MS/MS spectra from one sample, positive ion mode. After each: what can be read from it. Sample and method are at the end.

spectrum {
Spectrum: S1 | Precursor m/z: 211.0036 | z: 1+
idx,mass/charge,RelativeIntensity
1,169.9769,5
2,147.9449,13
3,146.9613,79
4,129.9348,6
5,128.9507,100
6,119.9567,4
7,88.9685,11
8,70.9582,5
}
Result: Likely inorganic or metal-containing ion. Confidence 0.80. It comes off at 8.1 min.

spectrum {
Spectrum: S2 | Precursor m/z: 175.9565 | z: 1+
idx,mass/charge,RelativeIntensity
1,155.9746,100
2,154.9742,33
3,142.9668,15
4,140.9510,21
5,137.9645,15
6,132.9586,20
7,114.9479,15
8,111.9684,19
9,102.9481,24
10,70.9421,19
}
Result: Likely inorganic or metal-containing ion. Confidence 0.80. It comes off at 8.2 min.

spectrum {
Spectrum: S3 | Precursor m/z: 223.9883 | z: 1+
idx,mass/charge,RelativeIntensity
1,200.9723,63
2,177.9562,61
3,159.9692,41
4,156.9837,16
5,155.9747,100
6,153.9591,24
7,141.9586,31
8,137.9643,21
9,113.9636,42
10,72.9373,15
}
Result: Likely inorganic or metal-containing ion. Confidence 0.80. It comes off at 8.2 min.

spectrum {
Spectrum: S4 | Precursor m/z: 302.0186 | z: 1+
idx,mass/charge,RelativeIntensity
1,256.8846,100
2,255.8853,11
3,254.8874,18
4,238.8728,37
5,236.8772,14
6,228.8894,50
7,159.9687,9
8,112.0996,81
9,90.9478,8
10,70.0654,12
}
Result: Likely inorganic or metal-containing ion. Confidence 0.80. It comes off at 8.2 min.

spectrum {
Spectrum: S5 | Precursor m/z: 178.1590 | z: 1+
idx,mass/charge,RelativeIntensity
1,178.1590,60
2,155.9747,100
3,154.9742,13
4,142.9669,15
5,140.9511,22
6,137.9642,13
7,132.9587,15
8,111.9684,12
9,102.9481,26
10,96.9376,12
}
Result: Tentative composition C12H20N+. This spectrum alone may not be enough to confirm it. Some main peaks are unassigned, so the spectrum may be mixed. It comes off at 8.2 min.

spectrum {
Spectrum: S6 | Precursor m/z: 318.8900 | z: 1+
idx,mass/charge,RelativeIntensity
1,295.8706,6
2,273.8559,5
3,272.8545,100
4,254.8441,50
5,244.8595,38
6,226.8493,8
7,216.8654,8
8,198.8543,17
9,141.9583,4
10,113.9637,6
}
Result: Likely inorganic or metal-containing ion. Confidence 0.80. It comes off at 8.3 min.

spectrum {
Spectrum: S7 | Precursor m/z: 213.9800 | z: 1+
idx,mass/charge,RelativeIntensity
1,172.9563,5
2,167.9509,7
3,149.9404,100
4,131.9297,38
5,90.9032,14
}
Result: Likely inorganic or metal-containing ion. Confidence 0.80. It comes off at 8.3 min.

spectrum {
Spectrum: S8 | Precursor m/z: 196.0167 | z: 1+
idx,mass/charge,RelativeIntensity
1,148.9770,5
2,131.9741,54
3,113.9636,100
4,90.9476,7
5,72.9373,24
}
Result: Likely inorganic or metal-containing ion. Confidence 0.80. It comes off at 8.3 min.

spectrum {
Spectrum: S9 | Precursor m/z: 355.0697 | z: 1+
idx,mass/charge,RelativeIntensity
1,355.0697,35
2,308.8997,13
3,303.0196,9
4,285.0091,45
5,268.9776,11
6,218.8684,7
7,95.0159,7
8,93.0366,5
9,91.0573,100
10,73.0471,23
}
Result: Likely siloxane background ion. Confidence 0.95. It comes off at 8.3 min.

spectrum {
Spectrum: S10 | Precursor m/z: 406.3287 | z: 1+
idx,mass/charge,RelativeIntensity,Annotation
1,406.3296,96,C23H45NNaO3+ (precursor)
2,361.3268,7,
3,360.3238,100,C22H43NNaO+ (loss of CH2O2)
4,170.8210,5,
5,89.0597,5,
}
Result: C23H45NNaO3+; most likely C23H45NO3 as [M+Na]+. No structure assigned. Confidence 0.72. It comes off at 8.3 min.

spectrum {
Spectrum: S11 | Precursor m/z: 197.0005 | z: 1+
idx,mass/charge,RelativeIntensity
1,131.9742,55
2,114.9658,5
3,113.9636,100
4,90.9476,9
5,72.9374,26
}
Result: Likely inorganic or metal-containing ion. Confidence 0.80. It comes off at 8.4 min.

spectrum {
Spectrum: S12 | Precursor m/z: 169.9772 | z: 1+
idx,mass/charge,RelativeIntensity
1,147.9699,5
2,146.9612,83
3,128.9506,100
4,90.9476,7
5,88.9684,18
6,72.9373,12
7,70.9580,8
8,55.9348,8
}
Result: Likely inorganic or metal-containing ion. Confidence 0.80. It comes off at 8.4 min.

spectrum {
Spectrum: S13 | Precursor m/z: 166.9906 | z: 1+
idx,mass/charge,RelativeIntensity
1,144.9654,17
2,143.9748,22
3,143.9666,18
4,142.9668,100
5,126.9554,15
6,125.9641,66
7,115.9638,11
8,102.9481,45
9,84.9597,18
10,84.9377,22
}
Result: Likely inorganic or metal-containing ion. Confidence 0.80. It comes off at 8.4 min.

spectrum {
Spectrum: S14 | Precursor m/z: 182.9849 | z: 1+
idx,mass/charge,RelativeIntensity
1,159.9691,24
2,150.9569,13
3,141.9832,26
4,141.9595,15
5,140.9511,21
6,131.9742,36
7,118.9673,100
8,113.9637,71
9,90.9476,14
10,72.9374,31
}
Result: Likely inorganic or metal-containing ion. Confidence 0.80. It comes off at 8.4 min.

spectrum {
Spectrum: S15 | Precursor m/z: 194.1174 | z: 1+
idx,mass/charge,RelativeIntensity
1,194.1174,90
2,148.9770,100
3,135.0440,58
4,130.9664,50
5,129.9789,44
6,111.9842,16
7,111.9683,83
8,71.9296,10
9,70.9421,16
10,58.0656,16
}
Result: Composition C11H16NO2+; not identified further. Some main peaks are unassigned, so the spectrum may be mixed. It comes off at 8.4 min.

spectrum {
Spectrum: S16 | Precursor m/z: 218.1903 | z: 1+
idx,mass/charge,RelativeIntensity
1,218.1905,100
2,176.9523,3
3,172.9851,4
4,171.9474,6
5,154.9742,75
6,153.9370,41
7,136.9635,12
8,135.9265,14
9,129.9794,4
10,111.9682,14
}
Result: Likely inorganic or metal-containing ion. Confidence 0.80. It comes off at 8.5 min.

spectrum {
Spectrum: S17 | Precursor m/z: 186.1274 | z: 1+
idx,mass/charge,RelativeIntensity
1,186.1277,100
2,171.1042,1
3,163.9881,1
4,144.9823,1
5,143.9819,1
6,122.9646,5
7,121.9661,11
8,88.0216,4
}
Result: Likely inorganic or metal-containing ion. Confidence 0.80. It comes off at 8.5 min.

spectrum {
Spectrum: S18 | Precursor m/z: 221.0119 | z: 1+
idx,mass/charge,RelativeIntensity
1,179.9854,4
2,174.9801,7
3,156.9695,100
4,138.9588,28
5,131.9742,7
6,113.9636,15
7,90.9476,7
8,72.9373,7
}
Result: Likely inorganic or metal-containing ion. Confidence 0.80. It comes off at 8.5 min.

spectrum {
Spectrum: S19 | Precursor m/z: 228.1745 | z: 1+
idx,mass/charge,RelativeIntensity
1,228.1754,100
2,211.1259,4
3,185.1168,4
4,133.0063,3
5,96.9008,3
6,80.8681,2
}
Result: Tentative composition C16H22N+. A better scan would help confirm this. It comes off at 8.5 min.

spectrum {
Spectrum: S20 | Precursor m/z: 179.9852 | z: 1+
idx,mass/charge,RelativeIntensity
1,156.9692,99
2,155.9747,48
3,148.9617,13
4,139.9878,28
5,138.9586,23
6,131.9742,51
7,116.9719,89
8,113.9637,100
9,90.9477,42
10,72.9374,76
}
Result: Likely iron adduct ion: FeC5H6N3O+. Confidence 0.97. It comes off at 8.6 min.

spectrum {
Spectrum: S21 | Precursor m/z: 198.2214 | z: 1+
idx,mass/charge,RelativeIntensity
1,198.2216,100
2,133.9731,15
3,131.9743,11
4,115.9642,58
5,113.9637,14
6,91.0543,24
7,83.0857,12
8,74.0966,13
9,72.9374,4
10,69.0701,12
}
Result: Tentative composition C13H28N+. It comes off at 8.6 min.

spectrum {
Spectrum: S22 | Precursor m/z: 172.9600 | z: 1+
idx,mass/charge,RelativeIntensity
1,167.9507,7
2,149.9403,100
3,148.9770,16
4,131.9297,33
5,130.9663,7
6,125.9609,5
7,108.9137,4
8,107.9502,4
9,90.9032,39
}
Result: Likely inorganic or metal-containing ion. Confidence 0.80. It comes off at 8.6 min.

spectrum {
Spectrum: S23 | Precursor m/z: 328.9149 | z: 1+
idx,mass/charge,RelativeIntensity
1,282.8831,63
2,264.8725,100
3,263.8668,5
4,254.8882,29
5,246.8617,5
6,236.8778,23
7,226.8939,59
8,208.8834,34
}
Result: Likely inorganic or metal-containing ion. Confidence 0.80. It comes off at 8.6 min.

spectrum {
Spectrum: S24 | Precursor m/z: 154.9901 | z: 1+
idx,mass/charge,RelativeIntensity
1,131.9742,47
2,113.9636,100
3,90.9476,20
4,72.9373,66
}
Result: Likely inorganic or metal-containing ion. Confidence 0.80. It comes off at 8.6 min.

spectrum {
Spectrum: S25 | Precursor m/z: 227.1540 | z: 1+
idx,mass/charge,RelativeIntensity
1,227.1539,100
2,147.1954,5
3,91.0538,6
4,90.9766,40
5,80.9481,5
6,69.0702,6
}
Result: Unknown. It comes off at 8.6 min.

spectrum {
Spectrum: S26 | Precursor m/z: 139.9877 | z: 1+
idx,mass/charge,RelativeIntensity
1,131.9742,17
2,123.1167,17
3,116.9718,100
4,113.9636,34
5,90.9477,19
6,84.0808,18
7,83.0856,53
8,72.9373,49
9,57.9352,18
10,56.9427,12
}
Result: Likely inorganic or metal-containing ion. A better scan would help confirm this. Confidence 0.78. It comes off at 8.7 min.

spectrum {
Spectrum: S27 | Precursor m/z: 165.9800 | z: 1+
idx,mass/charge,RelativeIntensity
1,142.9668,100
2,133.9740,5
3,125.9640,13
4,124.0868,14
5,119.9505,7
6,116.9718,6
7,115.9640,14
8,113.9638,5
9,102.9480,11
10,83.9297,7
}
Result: Likely inorganic or metal-containing ion. Confidence 0.80. It comes off at 8.7 min.

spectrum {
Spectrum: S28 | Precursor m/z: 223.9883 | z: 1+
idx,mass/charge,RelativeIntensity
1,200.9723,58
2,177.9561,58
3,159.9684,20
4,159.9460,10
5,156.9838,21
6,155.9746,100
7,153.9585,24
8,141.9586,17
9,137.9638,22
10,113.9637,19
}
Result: Likely inorganic or metal-containing ion. Confidence 0.80. It comes off at 8.7 min.

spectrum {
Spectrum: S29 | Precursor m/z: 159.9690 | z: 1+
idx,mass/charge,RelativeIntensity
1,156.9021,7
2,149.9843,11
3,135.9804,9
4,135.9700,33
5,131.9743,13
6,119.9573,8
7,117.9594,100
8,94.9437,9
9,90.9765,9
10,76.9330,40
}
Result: Likely inorganic or metal-containing ion. Confidence 0.80. It comes off at 8.7 min.

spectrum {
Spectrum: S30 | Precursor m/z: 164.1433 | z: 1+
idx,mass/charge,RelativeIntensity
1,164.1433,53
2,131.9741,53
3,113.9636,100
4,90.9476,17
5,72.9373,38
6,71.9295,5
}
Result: Likely inorganic or metal-containing ion. Confidence 0.80. It comes off at 8.7 min.

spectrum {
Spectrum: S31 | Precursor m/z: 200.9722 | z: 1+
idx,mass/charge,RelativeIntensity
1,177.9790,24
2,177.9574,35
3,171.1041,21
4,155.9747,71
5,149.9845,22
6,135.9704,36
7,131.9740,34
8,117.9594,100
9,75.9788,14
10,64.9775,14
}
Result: Likely inorganic or metal-containing ion. Confidence 0.80. It comes off at 8.7 min.

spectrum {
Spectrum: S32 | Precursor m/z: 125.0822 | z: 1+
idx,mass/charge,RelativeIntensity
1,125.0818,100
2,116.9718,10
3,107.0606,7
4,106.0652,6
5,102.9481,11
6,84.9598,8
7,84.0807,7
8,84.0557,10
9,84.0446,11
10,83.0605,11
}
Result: Unknown. It comes off at 8.7 min.

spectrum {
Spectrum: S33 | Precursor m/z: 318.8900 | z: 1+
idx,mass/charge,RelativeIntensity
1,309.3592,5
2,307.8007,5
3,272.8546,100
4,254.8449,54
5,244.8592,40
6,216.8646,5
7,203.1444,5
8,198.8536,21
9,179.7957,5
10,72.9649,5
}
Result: Likely inorganic or metal-containing ion. Confidence 0.80. It comes off at 8.8 min.

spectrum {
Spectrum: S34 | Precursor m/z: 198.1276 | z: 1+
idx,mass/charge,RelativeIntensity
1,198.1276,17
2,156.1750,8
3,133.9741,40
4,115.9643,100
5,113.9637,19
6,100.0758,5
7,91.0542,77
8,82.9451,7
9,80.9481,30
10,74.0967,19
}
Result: Composition C14H16N+; not identified further. It comes off at 8.8 min.

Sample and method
MS platform: Q Exactive
Method: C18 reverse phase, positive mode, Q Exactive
Run type: blank
Data set: ONR Primary - Rat - plasma
Tags: GNPS, ONR, sleep, metabolomics
